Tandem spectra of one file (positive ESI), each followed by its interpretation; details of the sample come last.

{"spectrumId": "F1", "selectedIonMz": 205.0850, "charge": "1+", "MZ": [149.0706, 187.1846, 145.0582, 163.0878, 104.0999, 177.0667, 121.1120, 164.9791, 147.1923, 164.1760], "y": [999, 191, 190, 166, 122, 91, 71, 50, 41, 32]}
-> Best ion formula, uncertain: C12H13O3+. This scan alone may not settle the call. Some main peaks are unassigned, so the spectrum may be mixed. Retention time: 578 s.

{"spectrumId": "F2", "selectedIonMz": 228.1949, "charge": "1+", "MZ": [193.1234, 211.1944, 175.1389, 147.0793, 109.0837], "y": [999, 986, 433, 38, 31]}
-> Best ion formula, uncertain: C13H26NO2+. This scan alone may not settle the call. Some main peaks are unassigned, so the spectrum may be mixed. Retention time: 581 s.

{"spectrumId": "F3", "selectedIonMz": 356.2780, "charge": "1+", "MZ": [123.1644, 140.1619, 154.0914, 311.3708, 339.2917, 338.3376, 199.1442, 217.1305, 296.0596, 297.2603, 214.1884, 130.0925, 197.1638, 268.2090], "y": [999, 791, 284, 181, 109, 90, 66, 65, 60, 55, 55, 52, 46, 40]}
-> Best ion formula, uncertain: C20H38NO4+. This scan alone may not settle the call. Some main peaks are unassigned, so the spectrum may be mixed. Retention time: 584 s.

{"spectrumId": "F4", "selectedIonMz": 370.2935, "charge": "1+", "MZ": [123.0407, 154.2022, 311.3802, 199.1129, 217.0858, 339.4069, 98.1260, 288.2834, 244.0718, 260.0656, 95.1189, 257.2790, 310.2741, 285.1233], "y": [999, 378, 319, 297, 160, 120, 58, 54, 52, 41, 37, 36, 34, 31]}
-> Best ion formula, uncertain: C21H40NO4+. Some main peaks are unassigned, so the spectrum may be mixed. Retention time: 586 s.

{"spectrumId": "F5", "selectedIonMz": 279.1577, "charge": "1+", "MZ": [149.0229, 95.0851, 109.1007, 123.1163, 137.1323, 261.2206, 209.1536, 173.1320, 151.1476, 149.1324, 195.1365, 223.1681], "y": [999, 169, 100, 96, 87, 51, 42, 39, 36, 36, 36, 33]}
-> C16H23O4+; most likely C16H22O4 as [M+H]+. No structure assigned. Likely class: Benzene and substituted derivatives. (p = 0.95). Retention time: 586 s.
Peaks:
  209.1536 = C13H21O2+ loss of C3H2O2
  149.0229 = C8H5O3+ loss of C8H18O
  137.1323 = C10H17+ loss of C6H6O4
  123.1163 = C9H15+ loss of C7H8O4
  109.1007 = C8H13+ loss of C8H10O4
  95.0851 = C7H11+ loss of C9H12O4
Structure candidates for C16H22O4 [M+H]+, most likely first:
  Dibutyl phthalate, CCCCOC(=O)c1ccccc1C(=O)OCCCC 30%
  Diisobutyl phthalate, CC(C)COC(=O)c1ccccc1C(=O)OCC(C)C 7%
  MEHP, CCCCC(CC)COC(=O)c1ccccc1C(=O)O 5%
  something else 58%

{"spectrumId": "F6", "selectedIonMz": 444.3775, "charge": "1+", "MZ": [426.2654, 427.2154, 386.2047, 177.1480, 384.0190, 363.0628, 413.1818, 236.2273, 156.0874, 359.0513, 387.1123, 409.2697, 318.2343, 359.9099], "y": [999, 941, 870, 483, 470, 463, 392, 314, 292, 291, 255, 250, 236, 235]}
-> Best ion formula, uncertain: C24H50N3O4+. This scan alone may not settle the call. Some main peaks are unassigned, so the spectrum may be mixed. Retention time: 588 s.

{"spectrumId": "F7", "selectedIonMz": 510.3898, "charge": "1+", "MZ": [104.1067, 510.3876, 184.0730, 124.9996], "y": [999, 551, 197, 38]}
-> Likely the lipid LPC O-18:0 (C26H56NO6P, [M+H]+). (p = 0.75). Retention time: 590 s.
Peaks:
  510.3876 = C26H57NO6P+ precursor
  184.0730 = C5H15NO4P+
  104.1067 = C5H14NO+

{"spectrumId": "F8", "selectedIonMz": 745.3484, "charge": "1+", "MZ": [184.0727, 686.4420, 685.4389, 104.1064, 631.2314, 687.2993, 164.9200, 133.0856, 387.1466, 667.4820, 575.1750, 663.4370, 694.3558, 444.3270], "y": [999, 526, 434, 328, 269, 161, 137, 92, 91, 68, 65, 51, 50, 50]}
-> Fragments with one fitting formula: 133.0856 C6H13O3+, 104.1064 C5H14NO+. Possible markers: 104.1064 (choline). No formula scored well. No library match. Retention time: 591 s.

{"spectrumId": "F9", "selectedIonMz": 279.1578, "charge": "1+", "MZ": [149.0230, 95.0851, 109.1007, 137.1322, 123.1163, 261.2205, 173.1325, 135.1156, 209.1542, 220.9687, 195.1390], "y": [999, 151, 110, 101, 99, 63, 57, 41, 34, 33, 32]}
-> C16H23O4+; most likely C16H22O4 as [M+H]+. No structure assigned. Likely class: Benzene and substituted derivatives. (p = 0.95). Retention time: 596 s.
Peaks:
  173.1325 = C13H17+ loss of C3H6O4
  149.0230 = C8H5O3+ loss of C8H18O
  137.1322 = C10H17+ loss of C6H6O4
  135.1156 = C10H15+ loss of C6H8O4
  123.1163 = C9H15+ loss of C7H8O4
  109.1007 = C8H13+ loss of C8H10O4
  95.0851 = C7H11+ loss of C9H12O4
Structure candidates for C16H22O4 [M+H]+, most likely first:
  Dibutyl phthalate, CCCCOC(=O)c1ccccc1C(=O)OCCCC 30%
  Diisobutyl phthalate, CC(C)COC(=O)c1ccccc1C(=O)OCC(C)C 7%
  MEHP, CCCCC(CC)COC(=O)c1ccccc1C(=O)O 5%
  something else 58%

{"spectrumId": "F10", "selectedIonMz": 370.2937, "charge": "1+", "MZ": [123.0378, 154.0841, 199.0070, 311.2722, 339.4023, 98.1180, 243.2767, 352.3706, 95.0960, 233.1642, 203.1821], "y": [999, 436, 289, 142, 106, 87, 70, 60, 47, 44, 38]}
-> Best ion formula, uncertain: C21H40NO4+. This scan alone may not settle the call. Some main peaks are unassigned, so the spectrum may be mixed. Retention time: 606 s.

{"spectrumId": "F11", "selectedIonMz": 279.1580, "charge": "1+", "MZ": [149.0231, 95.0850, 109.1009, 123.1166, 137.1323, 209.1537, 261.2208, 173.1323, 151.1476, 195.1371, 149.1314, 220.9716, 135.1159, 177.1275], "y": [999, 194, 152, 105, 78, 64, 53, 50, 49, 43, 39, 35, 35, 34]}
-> C16H23O4+; most likely C16H22O4 as [M+H]+. No structure assigned. Likely class: Benzene and substituted derivatives. (p = 0.99). Retention time: 606 s.
Peaks:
  209.1537 = C13H21O2+ loss of C3H2O2
  195.1371 = C12H19O2+ loss of C4H4O2
  173.1323 = C13H17+ loss of C3H6O4
  151.1476 = C11H19+ loss of C5H4O4
  149.0231 = C8H5O3+ loss of C8H18O
  137.1323 = C10H17+ loss of C6H6O4
  123.1166 = C9H15+ loss of C7H8O4
  109.1009 = C8H13+ loss of C8H10O4
  95.0850 = C7H11+ loss of C9H12O4
Structure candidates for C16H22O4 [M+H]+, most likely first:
  Dibutyl phthalate, CCCCOC(=O)c1ccccc1C(=O)OCCCC 30%
  Diisobutyl phthalate, CC(C)COC(=O)c1ccccc1C(=O)OCC(C)C 10%
  MEHP, CCCCC(CC)COC(=O)c1ccccc1C(=O)O 4%
  something else 56%

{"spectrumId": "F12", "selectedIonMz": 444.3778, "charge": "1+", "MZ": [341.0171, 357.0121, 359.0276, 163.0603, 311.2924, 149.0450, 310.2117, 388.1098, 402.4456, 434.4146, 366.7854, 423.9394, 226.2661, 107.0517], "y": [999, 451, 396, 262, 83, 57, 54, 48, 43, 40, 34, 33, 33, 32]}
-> Likely siloxane background ion. (p = 0.95). Retention time: 607 s.

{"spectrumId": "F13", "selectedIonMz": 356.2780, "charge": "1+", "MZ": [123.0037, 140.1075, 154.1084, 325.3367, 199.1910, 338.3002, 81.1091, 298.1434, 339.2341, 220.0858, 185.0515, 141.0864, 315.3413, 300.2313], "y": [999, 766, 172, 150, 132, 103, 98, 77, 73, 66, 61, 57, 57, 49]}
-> Best ion formula, uncertain: C20H38NO4+. Retention time: 614 s.

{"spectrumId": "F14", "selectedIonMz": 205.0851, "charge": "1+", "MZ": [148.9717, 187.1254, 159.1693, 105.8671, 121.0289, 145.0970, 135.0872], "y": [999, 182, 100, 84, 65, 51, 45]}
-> Best ion formula, uncertain: C12H13O3+. This scan alone may not settle the call. Some main peaks are unassigned, so the spectrum may be mixed. Retention time: 615 s.

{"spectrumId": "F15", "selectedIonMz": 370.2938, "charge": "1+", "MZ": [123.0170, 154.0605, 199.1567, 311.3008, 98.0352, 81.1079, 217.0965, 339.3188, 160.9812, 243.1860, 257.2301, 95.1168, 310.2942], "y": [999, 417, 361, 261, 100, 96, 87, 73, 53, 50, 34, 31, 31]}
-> The ion is C21H40NO4+. This scan alone may not settle the call. Some main peaks are unassigned, so the spectrum may be mixed. Retention time: 617 s.

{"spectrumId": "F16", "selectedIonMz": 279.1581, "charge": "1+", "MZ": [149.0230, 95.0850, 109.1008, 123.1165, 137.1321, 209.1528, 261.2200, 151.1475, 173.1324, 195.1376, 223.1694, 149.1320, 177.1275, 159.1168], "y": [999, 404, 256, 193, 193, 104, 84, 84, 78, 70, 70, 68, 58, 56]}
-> C16H23O4+; most likely C16H22O4 as [M+H]+. No structure assigned. Likely class: Benzene and substituted derivatives. (p = 0.98). Retention time: 617 s.
Peaks:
  223.1694 = C14H23O2+ loss of C2O2
  209.1528 = C13H21O2+ loss of C3H2O2
  195.1376 = C12H19O2+ loss of C4H4O2
  177.1275 = C12H17O+ loss of C4H6O3
  173.1324 = C13H17+ loss of C3H6O4
  159.1168 = C12H15+ loss of C4H8O4
  151.1475 = C11H19+ loss of C5H4O4
  149.1320 = C11H17+ loss of C5H6O4
  149.0230 = C8H5O3+ loss of C8H18O
  137.1321 = C10H17+ loss of C6H6O4
  123.1165 = C9H15+ loss of C7H8O4
  109.1008 = C8H13+ loss of C8H10O4
  95.0850 = C7H11+ loss of C9H12O4
Structure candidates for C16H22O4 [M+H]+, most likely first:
  Dibutyl phthalate, CCCCOC(=O)c1ccccc1C(=O)OCCCC 30%
  Diisobutyl phthalate, CC(C)COC(=O)c1ccccc1C(=O)OCC(C)C 10%
  MEHP, CCCCC(CC)COC(=O)c1ccccc1C(=O)O 4%
  something else 56%

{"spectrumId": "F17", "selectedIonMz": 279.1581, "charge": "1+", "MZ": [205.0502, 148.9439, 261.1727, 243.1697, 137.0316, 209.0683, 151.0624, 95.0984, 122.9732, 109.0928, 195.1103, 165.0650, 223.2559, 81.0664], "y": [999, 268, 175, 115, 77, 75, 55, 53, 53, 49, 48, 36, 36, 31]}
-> The ion is C16H23O4+. This scan alone may not settle the call. Some main peaks are unassigned, so the spectrum may be mixed. Retention time: 618 s.

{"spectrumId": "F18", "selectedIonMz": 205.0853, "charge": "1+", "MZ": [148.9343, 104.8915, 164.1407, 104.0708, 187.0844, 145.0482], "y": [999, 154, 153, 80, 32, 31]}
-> Best ion formula, uncertain: C12H13O3+. This scan alone may not settle the call. Some main peaks are unassigned, so the spectrum may be mixed. Retention time: 626 s.

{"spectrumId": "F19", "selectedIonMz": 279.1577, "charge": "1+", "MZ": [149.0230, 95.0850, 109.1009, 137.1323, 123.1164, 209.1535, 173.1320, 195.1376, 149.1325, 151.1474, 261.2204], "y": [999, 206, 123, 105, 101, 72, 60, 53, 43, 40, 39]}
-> C16H23O4+; most likely C16H22O4 as [M+H]+. No structure assigned. Likely class: Benzene and substituted derivatives. (p = 0.99). Retention time: 628 s.
Peaks:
  209.1535 = C13H21O2+ loss of C3H2O2
  195.1376 = C12H19O2+ loss of C4H4O2
  173.1320 = C13H17+ loss of C3H6O4
  151.1474 = C11H19+ loss of C5H4O4
  149.1325 = C11H17+ loss of C5H6O4
  149.0230 = C8H5O3+ loss of C8H18O
  137.1323 = C10H17+ loss of C6H6O4
  123.1164 = C9H15+ loss of C7H8O4
  109.1009 = C8H13+ loss of C8H10O4
  95.0850 = C7H11+ loss of C9H12O4
Structure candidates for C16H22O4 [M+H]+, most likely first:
  Dibutyl phthalate, CCCCOC(=O)c1ccccc1C(=O)OCCCC 30%
  Diisobutyl phthalate, CC(C)COC(=O)c1ccccc1C(=O)OCC(C)C 10%
  MEHP, CCCCC(CC)COC(=O)c1ccccc1C(=O)O 4%
  something else 56%

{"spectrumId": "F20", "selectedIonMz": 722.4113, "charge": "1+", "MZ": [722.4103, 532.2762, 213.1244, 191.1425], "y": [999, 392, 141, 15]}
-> Tentatively Antioxidant TH-1790, Cc1cc(C(C)(C)C)c(O)c(C)c1Cn1c(=O)n(Cc2c(C)cc(C(C)(C)C)c(O)c2C)c(=O)n(Cc2c(C)cc(C(C)(C)C)c(O)c2C)c1=O (C42H57N3O6, [M+Na]+). Likely class: Benzene and substituted derivatives. (p = 0.57). Retention time: 634 s.
Peaks:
  722.4103 = C42H57N3NaO6+ precursor
  532.2762 = C29H39N3NaO5+ loss of C13H18O
  213.1244 = C13H18NaO+
Structure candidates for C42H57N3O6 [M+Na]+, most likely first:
  Antioxidant TH-1790, Cc1cc(C(C)(C)C)c(O)c(C)c1Cn1c(=O)n(Cc2c(C)cc(C(C)(C)C)c(O)c2C)c(=O)n(Cc2c(C)cc(C(C)(C)C)c(O)c2C)c1=O 57%
  CCc1cc(Cn2c(=O)n(Cc3cc(CC)c(O)c(C(C)(C)C)c3)c(=O)n(Cc3cc(CC)c(O)c(C(C)(C)C)c3)c2=O)cc(C(C)(C)C)c1O 4%
  CC(C)c1cc(Cn2c(=O)n(Cc3cc(C(C)C)c(O)c(C(C)C)c3)c(=O)n(Cc3cc(C(C)C)c(O)c(C(C)C)c3)c2=O)cc(C(C)C)c1O 4%
  something else 35%

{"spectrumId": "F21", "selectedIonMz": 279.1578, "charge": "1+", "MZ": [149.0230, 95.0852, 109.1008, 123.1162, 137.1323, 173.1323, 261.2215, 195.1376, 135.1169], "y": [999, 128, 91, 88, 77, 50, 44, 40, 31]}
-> C16H23O4+; most likely C16H22O4 as [M+H]+. No structure assigned. Likely class: Benzene and substituted derivatives. (p = 0.95). Retention time: 638 s.
Peaks:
  173.1323 = C13H17+ loss of C3H6O4
  149.0230 = C8H5O3+ loss of C8H18O
  137.1323 = C10H17+ loss of C6H6O4
  123.1162 = C9H15+ loss of C7H8O4
  109.1008 = C8H13+ loss of C8H10O4
  95.0852 = C7H11+ loss of C9H12O4
Structure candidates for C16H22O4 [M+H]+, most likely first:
  Dibutyl phthalate, CCCCOC(=O)c1ccccc1C(=O)OCCCC 30%
  Diisobutyl phthalate, CC(C)COC(=O)c1ccccc1C(=O)OCC(C)C 7%
  MEHP, CCCCC(CC)COC(=O)c1ccccc1C(=O)O 5%
  something else 58%

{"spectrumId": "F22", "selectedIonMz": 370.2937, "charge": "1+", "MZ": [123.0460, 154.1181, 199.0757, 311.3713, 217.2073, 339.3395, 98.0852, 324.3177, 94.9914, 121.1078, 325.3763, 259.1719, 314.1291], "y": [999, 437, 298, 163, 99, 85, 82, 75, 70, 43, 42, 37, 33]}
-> Best ion formula, uncertain: C21H40NO4+. Some main peaks are unassigned, so the spectrum may be mixed. Retention time: 648 s.

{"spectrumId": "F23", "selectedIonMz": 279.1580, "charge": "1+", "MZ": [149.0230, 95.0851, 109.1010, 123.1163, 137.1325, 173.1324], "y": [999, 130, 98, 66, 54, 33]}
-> [M+H]+ of C16H22O4; a weak lead is Dibutyl phthalate, CCCCOC(=O)c1ccccc1C(=O)OCCCC or something close to it. Likely class: Benzene and substituted derivatives. (p = 0.50). Retention time: 648 s.
Peaks:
  149.0230 = C8H5O3+ loss of C8H18O
  137.1325 = C10H17+ loss of C6H6O4
  123.1163 = C9H15+ loss of C7H8O4
  109.1010 = C8H13+ loss of C8H10O4
  95.0851 = C7H11+ loss of C9H12O4
Structure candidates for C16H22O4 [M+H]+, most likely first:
  Dibutyl phthalate, CCCCOC(=O)c1ccccc1C(=O)OCCCC 50%
  Diisobutyl phthalate, CC(C)COC(=O)c1ccccc1C(=O)OCC(C)C 7%
  MEHP, CCCCC(CC)COC(=O)c1ccccc1C(=O)O 5%
  something else 38%

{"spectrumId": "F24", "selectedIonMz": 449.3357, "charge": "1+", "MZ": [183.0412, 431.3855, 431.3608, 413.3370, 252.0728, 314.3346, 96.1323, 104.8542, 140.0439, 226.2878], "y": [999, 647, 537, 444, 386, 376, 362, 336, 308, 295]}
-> Best ion formula, uncertain: C26H45N2O4+. This scan alone may not settle the call. Retention time: 649 s.

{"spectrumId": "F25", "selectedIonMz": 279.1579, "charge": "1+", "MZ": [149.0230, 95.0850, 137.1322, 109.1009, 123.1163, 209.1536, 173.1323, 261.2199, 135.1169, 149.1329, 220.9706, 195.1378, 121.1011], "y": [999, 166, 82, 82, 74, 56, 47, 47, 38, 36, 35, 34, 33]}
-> C16H23O4+; most likely C16H22O4 as [M+H]+. No structure assigned. Likely class: Benzene and substituted derivatives. (p = 0.95). Retention time: 659 s.
Peaks:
  209.1536 = C13H21O2+ loss of C3H2O2
  173.1323 = C13H17+ loss of C3H6O4
  149.0230 = C8H5O3+ loss of C8H18O
  137.1322 = C10H17+ loss of C6H6O4
  123.1163 = C9H15+ loss of C7H8O4
  109.1009 = C8H13+ loss of C8H10O4
  95.0850 = C7H11+ loss of C9H12O4
Structure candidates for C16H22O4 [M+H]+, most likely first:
  Dibutyl phthalate, CCCCOC(=O)c1ccccc1C(=O)OCCCC 30%
  Diisobutyl phthalate, CC(C)COC(=O)c1ccccc1C(=O)OCC(C)C 7%
  MEHP, CCCCC(CC)COC(=O)c1ccccc1C(=O)O 5%
  something else 58%

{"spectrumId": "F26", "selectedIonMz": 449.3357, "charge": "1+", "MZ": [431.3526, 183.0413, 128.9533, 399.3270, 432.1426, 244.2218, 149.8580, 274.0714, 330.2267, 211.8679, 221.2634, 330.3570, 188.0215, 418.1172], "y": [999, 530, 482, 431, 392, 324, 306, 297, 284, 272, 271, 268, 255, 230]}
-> Best ion formula, uncertain: C26H45N2O4+. This scan alone may not settle the call. Some main peaks are unassigned, so the spectrum may be mixed. Retention time: 660 s.

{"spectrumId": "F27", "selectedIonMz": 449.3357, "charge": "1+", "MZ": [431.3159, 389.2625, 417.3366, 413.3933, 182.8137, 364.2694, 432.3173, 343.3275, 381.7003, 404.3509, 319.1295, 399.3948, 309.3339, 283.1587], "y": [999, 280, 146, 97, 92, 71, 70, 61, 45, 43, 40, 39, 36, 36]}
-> Best ion formula, uncertain: C26H45N2O4+. This scan alone may not settle the call. Some main peaks are unassigned, so the spectrum may be mixed. Retention time: 661 s.

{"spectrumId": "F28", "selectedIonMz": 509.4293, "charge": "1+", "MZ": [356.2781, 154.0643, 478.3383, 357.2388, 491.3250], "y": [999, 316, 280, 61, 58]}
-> Candidate ion formulas, none certain: C30H57N2O4+ (score 0.23, explains 50%). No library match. Retention time: 665 s.

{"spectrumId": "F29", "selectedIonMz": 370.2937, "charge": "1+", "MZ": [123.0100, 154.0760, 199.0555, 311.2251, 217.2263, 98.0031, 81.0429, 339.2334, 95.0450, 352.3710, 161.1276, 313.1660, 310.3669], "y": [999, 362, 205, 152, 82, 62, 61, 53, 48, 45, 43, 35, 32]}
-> Best ion formula, uncertain: C21H40NO4+. This scan alone may not settle the call. Some main peaks are unassigned, so the spectrum may be mixed. Retention time: 670 s.

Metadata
Sample origin: Homo sapiens
Instrument: LTQ Velos ETD
Sample: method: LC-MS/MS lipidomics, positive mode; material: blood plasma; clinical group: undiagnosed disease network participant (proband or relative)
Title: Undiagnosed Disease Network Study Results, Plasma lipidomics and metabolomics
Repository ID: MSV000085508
